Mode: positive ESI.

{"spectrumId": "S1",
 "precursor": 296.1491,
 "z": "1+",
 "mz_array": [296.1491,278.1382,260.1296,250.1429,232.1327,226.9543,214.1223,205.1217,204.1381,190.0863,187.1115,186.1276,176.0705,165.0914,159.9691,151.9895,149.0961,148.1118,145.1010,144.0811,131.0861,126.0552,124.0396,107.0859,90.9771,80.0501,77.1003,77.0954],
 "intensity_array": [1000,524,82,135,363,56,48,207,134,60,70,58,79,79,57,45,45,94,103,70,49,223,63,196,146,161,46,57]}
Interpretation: Ion formula C15H22NO5+; adduct and structure open. tR 2.1 min.

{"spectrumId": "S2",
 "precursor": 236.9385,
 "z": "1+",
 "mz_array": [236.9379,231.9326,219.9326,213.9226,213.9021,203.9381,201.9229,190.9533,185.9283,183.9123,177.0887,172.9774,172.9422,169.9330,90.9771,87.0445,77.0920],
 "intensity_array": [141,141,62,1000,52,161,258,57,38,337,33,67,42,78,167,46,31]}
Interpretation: Reads as inorganic or metal-containing ion. Estimated probability 0.80. tR 2.6 min.

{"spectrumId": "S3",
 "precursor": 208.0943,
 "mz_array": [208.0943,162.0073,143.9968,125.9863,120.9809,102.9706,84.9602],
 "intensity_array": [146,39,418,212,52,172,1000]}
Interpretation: Ion formula C9H15NNaO3+; adduct and structure open. This ion alone may not settle the call. Much of the strong signal is not assigned to this ion. tR 2.6 min.

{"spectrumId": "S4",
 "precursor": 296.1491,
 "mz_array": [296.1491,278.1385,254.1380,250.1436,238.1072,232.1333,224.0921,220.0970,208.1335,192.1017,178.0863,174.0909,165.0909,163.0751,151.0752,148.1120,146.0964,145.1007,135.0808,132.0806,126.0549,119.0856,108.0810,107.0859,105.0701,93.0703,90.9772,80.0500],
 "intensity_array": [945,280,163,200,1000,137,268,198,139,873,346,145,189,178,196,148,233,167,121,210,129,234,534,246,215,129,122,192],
 "assignment": ["C15H22NO5+ precursor","C15H20NO4+ loss of H2O","","C14H20NO3+ loss of CH2O2","C12H16NO4+ loss of C3H6O","C14H18NO2+ loss of CH2O2 + H2O","C11H14NO4+ loss of C4H8O","C12H14NO3+ loss of C3H8O2","C12H18NO2+ loss of C3H4O3","C11H14NO2+","C10H12NO2+","C11H12NO+","C10H13O2+","C10H11O2+","C9H11O2+","C10H14N+","C10H12N+","C11H13+","C9H11O+","C9H10N+","C6H8NO2+","C9H11+","C7H10N+","C8H11+","C8H9+","C7H9+","","C5H6N+"]}
Interpretation: C15H22NO5+; most likely C15H21NO5 as [M+H]+. No structure assigned. Estimated probability 0.83. tR 3.1 min.

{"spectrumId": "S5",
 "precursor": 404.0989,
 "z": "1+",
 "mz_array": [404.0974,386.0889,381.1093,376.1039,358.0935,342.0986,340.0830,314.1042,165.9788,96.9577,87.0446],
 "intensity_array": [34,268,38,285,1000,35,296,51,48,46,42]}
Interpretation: Precursor loses H2O to 386.0889, CH2O2 to 358.0935, CH2O2 + H2O to 340.0830. Candidate ion formulas, none certain: C14H23NNaO9S+ (88% of fragment height). tR 3.5 min.

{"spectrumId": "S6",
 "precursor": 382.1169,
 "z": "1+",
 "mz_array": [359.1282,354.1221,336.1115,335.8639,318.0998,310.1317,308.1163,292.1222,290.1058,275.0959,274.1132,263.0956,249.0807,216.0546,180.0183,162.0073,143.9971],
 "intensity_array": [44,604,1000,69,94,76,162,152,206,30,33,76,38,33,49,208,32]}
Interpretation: Precursor loses CO to 354.1221, CH2O2 to 336.1115. tR 3.5 min.

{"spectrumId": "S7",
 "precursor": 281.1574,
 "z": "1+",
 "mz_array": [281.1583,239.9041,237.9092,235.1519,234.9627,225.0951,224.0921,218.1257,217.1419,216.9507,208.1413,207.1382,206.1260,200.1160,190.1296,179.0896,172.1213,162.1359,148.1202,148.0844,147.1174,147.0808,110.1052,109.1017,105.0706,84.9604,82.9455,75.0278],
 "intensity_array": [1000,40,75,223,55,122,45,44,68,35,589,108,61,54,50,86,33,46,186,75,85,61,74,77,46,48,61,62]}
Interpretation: Tentative composition C15H22NO4+. What was isolated is the M+1 isotope of that ion. tR 3.5 min.

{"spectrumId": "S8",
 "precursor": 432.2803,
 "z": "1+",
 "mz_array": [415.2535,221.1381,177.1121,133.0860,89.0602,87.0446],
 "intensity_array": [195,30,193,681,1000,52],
 "assignment": ["","","C8H17O4+ (piece *CCOCCOCCOCCO)","C6H13O3+ (piece *CCOCCOCCO)","C4H9O2+ (piece *CCOCCO)","C4H7O2+"]}
Interpretation: Likely Nonaethylene glycol, OCCOCCOCCOCCOCCOCCOCCOCCOCCO (C18H38O10, [M+NH4]+). Likely class: Organooxygen compounds. Estimated probability 0.88. tR 3.7 min.
Candidates for C18H38O10 [M+NH4]+, with the chance of each: Nonaethylene glycol, OCCOCCOCCOCCOCCOCCOCCOCCOCCO (0.88) | not listed (0.12)

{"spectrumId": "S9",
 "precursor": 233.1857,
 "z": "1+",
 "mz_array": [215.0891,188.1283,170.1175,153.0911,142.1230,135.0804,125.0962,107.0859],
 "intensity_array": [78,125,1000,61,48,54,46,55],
 "assignment": ["","C9H18NO3+ loss of C2H7N","C9H16NO2+ loss of C2H9NO","","C8H16NO+ loss of C3H9NO2","","C8H13O+","C8H11+"]}
Interpretation: C11H25N2O3+; most likely C11H21NO3 as [M+NH4]+. No structure assigned. Estimated probability 0.85. tR 4.0 min.
Candidates for C11H21NO3 [M+NH4]+, with the chance of each: ethyl 9-amino-9-oxononanoate, CCOC(=O)CCCCCCCC(N)=O (0.11) | not listed (0.89)

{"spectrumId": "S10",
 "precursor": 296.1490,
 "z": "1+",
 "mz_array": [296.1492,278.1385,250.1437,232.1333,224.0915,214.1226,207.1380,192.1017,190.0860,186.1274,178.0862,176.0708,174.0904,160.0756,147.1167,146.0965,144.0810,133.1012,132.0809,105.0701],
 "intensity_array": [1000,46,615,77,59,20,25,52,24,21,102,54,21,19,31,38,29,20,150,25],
 "assignment": ["C15H22NO5+ precursor","C15H20NO4+ loss of H2O","C14H20NO3+ loss of CH2O2","C14H18NO2+ loss of CH2O2 + H2O","C11H14NO4+ loss of C4H8O","","C13H19O2+ loss of C2H3NO3","C11H14NO2+","","","C10H12NO2+","C10H10NO2+","","","C11H15+","C10H12N+","C10H10N+","","C9H10N+","C8H9+"]}
Interpretation: C15H22NO5+; most likely C15H21NO5 as [M+H]+. No structure assigned. Estimated probability 0.85. tR 4.2 min.

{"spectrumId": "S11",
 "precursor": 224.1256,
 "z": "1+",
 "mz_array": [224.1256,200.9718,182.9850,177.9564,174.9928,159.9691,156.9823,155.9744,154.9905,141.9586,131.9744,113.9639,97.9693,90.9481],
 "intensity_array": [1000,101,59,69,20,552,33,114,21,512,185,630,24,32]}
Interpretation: Ion formula C10H19NNaO3+; adduct and structure open. This ion alone may not settle the call. Much of the strong signal is not assigned to this ion. tR 4.9 min.

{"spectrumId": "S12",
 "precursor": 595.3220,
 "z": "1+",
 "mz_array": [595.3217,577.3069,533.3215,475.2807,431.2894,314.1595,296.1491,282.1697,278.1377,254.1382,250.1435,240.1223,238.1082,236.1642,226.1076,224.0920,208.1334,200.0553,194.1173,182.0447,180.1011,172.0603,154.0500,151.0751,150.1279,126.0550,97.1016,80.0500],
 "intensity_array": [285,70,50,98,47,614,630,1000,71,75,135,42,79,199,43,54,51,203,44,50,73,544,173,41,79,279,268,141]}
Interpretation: No annotation. tR 5.0 min.

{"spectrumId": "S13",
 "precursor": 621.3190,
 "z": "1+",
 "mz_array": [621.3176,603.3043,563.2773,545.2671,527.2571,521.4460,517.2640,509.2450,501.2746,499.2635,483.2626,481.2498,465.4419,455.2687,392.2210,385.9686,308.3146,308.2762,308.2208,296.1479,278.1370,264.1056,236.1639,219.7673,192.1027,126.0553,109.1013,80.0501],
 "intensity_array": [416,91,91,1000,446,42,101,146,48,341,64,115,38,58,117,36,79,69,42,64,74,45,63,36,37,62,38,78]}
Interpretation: Not annotated. tR 5.2 min.

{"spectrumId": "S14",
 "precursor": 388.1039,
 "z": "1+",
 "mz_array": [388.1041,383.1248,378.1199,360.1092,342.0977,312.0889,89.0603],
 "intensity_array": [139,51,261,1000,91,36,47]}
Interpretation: Precursor loses CO to 360.1092. tR 5.2 min.

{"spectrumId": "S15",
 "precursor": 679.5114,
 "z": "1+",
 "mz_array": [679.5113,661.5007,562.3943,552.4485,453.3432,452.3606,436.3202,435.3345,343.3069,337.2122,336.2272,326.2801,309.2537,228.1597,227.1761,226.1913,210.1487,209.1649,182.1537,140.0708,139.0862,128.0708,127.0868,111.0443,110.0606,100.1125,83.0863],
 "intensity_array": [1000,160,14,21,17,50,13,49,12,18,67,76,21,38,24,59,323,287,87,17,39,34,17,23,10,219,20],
 "assignment": ["C36H67N6O6+ precursor","","","C30H58N5O4+","","C24H46N5O3+","","C24H43N4O3+","","C18H29N2O4+","","","C18H33N2O2+","C12H22NO3+","C12H23N2O2+","C12H24N3O+","C12H20NO2+","C12H21N2O+","C11H20NO+","C7H10NO2+","C7H11N2O+","C6H10NO2+","C6H11N2O+","C6H7O2+","","C6H14N+","C6H11+"]}
Interpretation: [M+H]+ of C36H66N6O6; a weak lead is O=C1CCCCC(=O)NCCCCCCNC(=O)CCCCC(=O)NCCCCCCNC(=O)CCCCC(=O)NCCCCCCN1 or something close to it. Likely class: Lactams. Estimated probability 0.51. tR 5.4 min.
Candidates for C36H66N6O6 [M+H]+, with the chance of each: O=C1CCCCC(=O)NCCCCCCNC(=O)CCCCC(=O)NCCCCCCNC(=O)CCCCC(=O)NCCCCCCN1 (0.35) | not listed (0.65)

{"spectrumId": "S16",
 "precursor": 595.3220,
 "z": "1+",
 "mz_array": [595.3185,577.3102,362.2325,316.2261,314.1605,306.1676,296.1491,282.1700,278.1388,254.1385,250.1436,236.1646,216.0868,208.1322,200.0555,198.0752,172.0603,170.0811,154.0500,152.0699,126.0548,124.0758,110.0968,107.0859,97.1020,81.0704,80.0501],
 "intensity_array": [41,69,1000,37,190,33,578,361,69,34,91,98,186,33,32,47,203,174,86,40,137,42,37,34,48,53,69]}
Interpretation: Unassigned. tR 5.5 min.

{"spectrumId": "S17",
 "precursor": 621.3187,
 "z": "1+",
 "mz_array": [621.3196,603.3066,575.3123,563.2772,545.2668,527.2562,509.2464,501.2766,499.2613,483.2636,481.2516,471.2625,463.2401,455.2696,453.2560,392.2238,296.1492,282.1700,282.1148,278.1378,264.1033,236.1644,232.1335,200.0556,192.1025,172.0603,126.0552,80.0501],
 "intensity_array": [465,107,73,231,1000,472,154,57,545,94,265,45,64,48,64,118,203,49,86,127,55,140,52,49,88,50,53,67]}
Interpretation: No confident match or formula. tR 5.5 min.

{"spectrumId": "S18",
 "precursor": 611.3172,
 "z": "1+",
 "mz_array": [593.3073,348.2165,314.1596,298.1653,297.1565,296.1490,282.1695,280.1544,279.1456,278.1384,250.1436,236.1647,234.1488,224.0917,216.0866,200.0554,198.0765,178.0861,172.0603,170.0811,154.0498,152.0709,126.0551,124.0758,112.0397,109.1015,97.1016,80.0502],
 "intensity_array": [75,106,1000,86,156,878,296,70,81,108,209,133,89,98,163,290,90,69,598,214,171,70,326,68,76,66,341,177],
 "assignment": ["C30H45N2O10+ loss of H2O","","","C15H24NO5+","","C15H22NO5+","","C15H22NO4+","","C15H20NO4+","C14H20NO3+","C14H22NO2+","C14H20NO2+","C11H14NO4+","C9H14NO5+","C8H10NO5+","C9H12NO4+","C10H12NO2+","C7H10NO4+","C8H12NO3+","C7H8NO3+","C8H10NO2+","C6H8NO2+","C7H10NO+","C5H6NO2+","C8H13+","C7H13+","C5H6N+"]}
Interpretation: Tentative composition C30H47N2O11+. Estimated probability 0.59. tR 5.5 min.
Candidates for C30H46N2O11 [M+H]+, with the chance of each: O=C(O)C1CCC(C(=O)O)C(CONC2CCC(OC3CCC(NC(=O)C4CC(C(=O)O)CCC4C(=O)O)CC3)CC2)C1 (0.14) | O=C(O)C1CCC(CONC2CCC(OC3CCC(NC(=O)C4CCC(C(=O)O)CC4C(=O)O)CC3)CC2)C(C(=O)O)C1 (0.06) | not listed (0.80)

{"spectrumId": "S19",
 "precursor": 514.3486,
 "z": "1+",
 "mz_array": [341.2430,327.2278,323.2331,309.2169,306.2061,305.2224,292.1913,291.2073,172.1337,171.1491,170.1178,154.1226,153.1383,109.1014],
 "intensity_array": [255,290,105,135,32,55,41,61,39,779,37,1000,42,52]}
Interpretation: Candidate ion formulas, none certain: C26H48N3O7+ (58% of fragment height). tR 6.2 min.

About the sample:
MS platform: Q Exactive
This injection: run type: standard; method: Q Exactive, positive mode, top5 DDA
Title: Pseudonitzschia Cell Extracts 191228
